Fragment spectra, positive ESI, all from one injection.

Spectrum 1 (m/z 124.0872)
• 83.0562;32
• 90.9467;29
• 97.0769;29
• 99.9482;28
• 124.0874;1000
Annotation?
C6H10N3+; most likely C6H9N3 as [M+H]+. No structure assigned. tR 5.2 min.

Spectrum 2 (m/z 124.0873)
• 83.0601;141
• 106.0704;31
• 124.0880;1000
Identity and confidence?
Composition C6H10N3+; not identified further. A better scan would help confirm this. tR 5.3 min.
Peak formulas, by exact mass: m/z 83.0601 C4H7N2+ (C2H3N lost); m/z 124.0880 C6H10N3+ (precursor)

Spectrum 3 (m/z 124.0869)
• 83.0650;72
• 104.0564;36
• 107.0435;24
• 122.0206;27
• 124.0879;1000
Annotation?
Best ion formula, uncertain: C6H10N3+. tR 5.3 min.

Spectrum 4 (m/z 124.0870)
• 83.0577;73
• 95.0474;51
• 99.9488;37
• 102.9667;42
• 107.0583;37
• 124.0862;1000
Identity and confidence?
Composition C6H10N3+; not identified further. tR 5.3 min.

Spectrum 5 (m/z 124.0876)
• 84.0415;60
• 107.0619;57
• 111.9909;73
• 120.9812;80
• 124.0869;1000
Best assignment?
Best ion formula, uncertain: C6H10N3+. tR 5.3 min.

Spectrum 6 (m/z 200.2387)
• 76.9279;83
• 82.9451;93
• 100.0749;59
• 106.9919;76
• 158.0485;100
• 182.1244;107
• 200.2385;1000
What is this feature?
Best ion formula, uncertain: C13H30N+. A better scan would help confirm this. tR 5.4 min.

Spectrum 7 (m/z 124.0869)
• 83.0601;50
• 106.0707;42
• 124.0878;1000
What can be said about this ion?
Composition C6H10N3+; not identified further. A better scan would help confirm this. tR 5.4 min.
Peak formulas, by exact mass: m/z 83.0601 C4H7N2+ (C2H3N lost); m/z 124.0878 C6H10N3+ (precursor)

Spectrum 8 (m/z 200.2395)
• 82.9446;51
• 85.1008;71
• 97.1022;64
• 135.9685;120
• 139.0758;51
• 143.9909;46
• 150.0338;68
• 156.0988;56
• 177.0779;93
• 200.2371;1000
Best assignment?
No confident formula. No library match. tR 5.4 min.

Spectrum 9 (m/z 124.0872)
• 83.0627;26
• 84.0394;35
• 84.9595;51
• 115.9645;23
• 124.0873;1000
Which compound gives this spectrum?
Best ion formula, uncertain: C6H10N3+. tR 5.4 min.

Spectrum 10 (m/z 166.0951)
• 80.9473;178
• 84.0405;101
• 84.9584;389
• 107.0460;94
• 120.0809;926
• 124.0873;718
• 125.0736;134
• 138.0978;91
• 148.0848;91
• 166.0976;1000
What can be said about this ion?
C8H12N3O+; most likely C8H11N3O as [M+H]+. No structure assigned. tR 5.4 min.

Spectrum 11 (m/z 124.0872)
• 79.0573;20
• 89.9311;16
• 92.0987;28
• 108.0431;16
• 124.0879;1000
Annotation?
C6H10N3+; most likely C6H9N3 as [M+H]+. No structure assigned. tR 5.4 min.

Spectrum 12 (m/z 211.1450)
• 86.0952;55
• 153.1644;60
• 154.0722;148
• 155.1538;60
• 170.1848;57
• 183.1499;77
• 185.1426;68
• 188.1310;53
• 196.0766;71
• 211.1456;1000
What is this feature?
Best ion formula, uncertain: C11H19N2O2+. tR 5.5 min.

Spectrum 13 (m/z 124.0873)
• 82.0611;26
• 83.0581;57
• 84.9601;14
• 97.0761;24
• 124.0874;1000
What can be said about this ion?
Composition C6H10N3+; not identified further. tR 5.6 min.

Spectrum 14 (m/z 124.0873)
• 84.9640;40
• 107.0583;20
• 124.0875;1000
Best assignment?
Best ion formula, uncertain: C6H10N3+. A better scan would help confirm this. tR 5.6 min.

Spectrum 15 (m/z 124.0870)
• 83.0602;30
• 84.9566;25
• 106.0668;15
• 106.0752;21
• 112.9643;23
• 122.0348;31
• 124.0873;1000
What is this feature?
Best ion formula, uncertain: C6H10N3+. tR 5.8 min.

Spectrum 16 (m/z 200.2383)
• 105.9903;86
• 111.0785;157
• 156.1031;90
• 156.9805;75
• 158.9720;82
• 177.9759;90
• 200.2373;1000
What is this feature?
Best ion formula, uncertain: C13H30N+. tR 5.9 min.

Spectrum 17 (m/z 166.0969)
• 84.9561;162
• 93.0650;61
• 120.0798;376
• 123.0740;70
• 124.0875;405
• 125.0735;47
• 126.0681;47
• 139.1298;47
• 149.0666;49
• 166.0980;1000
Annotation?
C8H12N3O+; most likely C8H11N3O as [M+H]+. No structure assigned. tR 6.0 min.

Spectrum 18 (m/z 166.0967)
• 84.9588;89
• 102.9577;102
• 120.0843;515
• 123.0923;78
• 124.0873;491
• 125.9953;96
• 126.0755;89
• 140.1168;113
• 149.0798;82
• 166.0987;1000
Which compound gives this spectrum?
Best ion formula, uncertain: C8H12N3O+. A better scan would help confirm this. tR 6.0 min.

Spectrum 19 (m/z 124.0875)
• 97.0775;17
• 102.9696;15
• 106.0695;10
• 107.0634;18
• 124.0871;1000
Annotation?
Composition C6H10N3+; not identified further. A better scan would help confirm this. tR 6.0 min.

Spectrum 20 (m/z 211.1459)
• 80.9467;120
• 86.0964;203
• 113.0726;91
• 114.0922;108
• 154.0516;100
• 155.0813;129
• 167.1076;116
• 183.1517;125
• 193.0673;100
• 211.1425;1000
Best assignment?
Neutral losses: CO to 183.1517. Small ions: 114.0922 C6H12NO+, 86.0964 C5H12N+. Often a marker: 86.0964 (leucine or isoleucine immonium); isomers are possible. No confident formula. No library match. tR 6.1 min.

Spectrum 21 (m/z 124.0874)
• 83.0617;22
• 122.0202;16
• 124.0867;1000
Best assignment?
Composition C6H10N3+; not identified further. A better scan would help confirm this. tR 6.1 min.

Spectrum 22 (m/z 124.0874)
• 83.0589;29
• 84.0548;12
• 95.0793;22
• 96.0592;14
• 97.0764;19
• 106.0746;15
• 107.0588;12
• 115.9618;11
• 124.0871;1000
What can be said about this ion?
Composition C6H10N3+; not identified further. tR 6.1 min.

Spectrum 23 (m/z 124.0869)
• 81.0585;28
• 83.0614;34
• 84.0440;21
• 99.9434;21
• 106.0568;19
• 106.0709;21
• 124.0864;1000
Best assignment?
Best ion formula, uncertain: C6H10N3+. tR 6.1 min.

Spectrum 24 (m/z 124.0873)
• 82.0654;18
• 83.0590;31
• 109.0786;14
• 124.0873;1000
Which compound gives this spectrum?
Composition C6H10N3+; not identified further. A better scan would help confirm this. tR 6.2 min.

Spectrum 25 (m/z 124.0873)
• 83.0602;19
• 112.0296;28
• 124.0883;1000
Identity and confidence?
Best ion formula, uncertain: C6H10N3+. A better scan would help confirm this. tR 6.2 min.

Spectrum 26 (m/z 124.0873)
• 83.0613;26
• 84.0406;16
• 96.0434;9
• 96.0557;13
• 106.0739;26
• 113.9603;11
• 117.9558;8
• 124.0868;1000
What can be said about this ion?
Composition C6H10N3+; not identified further. tR 6.3 min.

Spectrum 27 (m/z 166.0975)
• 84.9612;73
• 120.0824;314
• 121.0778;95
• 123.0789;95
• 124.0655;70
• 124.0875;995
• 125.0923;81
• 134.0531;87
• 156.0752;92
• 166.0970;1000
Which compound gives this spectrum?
C8H12N3O+; most likely C8H11N3O as [M+H]+. No structure assigned. A better scan would help confirm this. tR 6.5 min.
Peak formulas, by exact mass: m/z 124.0875 C6H10N3+ (C2H2O lost); m/z 166.0970 C8H12N3O+ (precursor)

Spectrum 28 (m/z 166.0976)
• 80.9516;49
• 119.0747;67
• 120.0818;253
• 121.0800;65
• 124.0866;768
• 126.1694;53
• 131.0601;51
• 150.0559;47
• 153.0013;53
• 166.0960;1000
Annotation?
Neutral losses: C2H2O to 124.0866. Small ions: 124.0866 C6H10N3+, 120.0818 C8H10N+. Often a marker: 120.0818 (phenylalanine immonium); isomers are possible. Candidate ion formulas, none certain: C8H12N3O+ (score 0.25, explains 50%). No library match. tR 6.5 min.

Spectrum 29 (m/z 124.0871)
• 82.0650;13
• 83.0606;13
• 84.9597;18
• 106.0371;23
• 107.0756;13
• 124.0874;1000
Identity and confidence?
Composition C6H10N3+; not identified further. tR 6.5 min.

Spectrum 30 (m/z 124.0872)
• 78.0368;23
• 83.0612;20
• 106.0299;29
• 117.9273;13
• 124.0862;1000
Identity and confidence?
Best ion formula, uncertain: C6H10N3+. tR 6.5 min.

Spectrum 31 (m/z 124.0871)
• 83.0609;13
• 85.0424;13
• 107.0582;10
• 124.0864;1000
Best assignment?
Composition C6H10N3+; not identified further. tR 6.9 min.

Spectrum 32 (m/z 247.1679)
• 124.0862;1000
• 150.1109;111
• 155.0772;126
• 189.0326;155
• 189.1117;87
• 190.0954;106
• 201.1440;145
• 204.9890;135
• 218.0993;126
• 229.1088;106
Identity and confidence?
Composition C12H19N6+; not identified further. A better scan would help confirm this. tR 7.0 min.

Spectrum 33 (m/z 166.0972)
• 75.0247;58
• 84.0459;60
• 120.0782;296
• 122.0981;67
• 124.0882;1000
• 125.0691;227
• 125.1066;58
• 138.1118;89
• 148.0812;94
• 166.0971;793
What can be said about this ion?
Best ion formula, uncertain: C8H12N3O+. A better scan would help confirm this. tR 7.0 min.

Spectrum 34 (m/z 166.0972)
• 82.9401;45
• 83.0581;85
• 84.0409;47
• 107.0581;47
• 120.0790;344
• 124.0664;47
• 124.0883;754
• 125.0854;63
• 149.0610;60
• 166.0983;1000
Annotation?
Composition C8H12N3O+; not identified further. A better scan would help confirm this. tR 7.0 min.

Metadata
Organism or sample type: Escherichia coli
MS platform: maXis 4G
Preparation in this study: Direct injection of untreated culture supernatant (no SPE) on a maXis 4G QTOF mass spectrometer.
Extract: untreated, no SPE
Material: culture supernatant
Setting: American Gut bloom isolates
Method: direct injection, maXis 4G
Title: AMG Bloom Attack untreated supernatant
